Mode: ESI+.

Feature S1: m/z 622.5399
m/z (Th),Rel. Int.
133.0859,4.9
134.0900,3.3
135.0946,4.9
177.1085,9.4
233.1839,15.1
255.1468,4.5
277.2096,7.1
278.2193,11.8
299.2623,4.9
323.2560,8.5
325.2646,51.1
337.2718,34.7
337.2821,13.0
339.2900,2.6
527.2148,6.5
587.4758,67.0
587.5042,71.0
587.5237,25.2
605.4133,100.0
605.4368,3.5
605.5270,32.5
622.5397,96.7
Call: The ion is C38H72NO5+. Observed at 7.4 min.

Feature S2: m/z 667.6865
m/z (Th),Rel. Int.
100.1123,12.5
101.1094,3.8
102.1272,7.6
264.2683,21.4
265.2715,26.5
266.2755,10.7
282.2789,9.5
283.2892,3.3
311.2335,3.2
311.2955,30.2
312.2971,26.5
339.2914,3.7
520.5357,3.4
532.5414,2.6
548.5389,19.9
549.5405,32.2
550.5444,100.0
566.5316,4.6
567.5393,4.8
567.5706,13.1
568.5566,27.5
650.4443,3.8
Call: Small ions: 102.1272 C6H16N+, 100.1123 C6H14N+. No formula scored well. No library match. Observed at 7.4 min.

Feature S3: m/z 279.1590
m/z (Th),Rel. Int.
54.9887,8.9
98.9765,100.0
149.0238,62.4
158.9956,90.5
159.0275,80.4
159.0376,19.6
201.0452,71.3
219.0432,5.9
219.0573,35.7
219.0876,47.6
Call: Likely calcium adduct ion: CaC10H27N2O4+. Estimated probability 0.73. Observed at 7.5 min.

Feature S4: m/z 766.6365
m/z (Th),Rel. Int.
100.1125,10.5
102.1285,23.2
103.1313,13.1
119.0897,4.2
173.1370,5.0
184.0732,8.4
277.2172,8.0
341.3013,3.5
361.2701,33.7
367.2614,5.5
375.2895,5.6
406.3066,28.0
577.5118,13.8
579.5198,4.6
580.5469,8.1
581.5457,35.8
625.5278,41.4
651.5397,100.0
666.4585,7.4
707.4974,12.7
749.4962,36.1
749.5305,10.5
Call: Small ions: 102.1285 C6H16N+, 100.1125 C6H14N+. No formula scored well. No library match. Observed at 7.6 min.

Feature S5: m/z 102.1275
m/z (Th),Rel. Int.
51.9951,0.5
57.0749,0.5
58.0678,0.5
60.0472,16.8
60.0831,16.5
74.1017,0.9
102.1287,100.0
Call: Best ion formula, uncertain: C6H16N+. Observed at 7.6 min.

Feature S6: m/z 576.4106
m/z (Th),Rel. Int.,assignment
89.0554,1.8,
121.0654,1.1,C8H9O+
133.0833,3.7,
165.0899,0.6,
177.1116,2.9,C8H17O4+
209.1202,0.7,
211.1314,1.4,
221.1447,0.7,
233.1874,3.6,
235.1279,1.9,
255.1628,0.8,
277.2136,2.1,
277.2303,0.8,
321.2307,2.2,
403.2365,1.0,
447.2592,9.9,C22H39O9+
559.3601,1.7,
559.3868,19.4,C30H55O9+ (NH3 lost)
559.4086,4.1,
576.4138,100.0,C30H58NO9+ (precursor)
Call: The ion is C30H58NO9+. This scan alone may not settle the call. Estimated probability 0.97. Observed at 7.6 min.

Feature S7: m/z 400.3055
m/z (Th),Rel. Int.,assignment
88.1112,7.5,
121.0639,5.3,
133.0807,5.6,
165.0864,24.8,
271.1542,65.8,C14H23O5+
383.2788,100.0,C22H39O5+ (NH3 lost)
400.3070,80.1,C22H42NO5+ (precursor)
Call: Tentatively Triton X-45(n=4), CC(C)(C)CC(C)(C)c1ccc(OCCOCCOCCOCCO)cc1 or a related isomer (C22H38O5, [M+NH4]+). Estimated probability 0.52. Observed at 7.7 min.
Ranked candidates for C22H38O5 [M+NH4]+: Triton X-45(n=4), CC(C)(C)CC(C)(C)c1ccc(OCCOCCOCCOCCO)cc1, p=0.40; CCCCCC(C)(C)c1ccc(OCCOCCOCCOCCO)cc1, p=0.03; something else, p=0.57

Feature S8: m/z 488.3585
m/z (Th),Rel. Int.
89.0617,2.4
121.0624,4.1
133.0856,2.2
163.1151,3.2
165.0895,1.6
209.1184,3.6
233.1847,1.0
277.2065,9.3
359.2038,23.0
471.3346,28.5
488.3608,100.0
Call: The ion is C26H50NO7+. This scan alone may not settle the call. Observed at 7.7 min.

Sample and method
Species: Rattus norvegicus
Material: isolated skeletal muscle mitochondria (gastrocnemius)
Method: positive mode
Treatment: 10 minutes exercise
Strain: low capacity runner (LCR)
Dataset: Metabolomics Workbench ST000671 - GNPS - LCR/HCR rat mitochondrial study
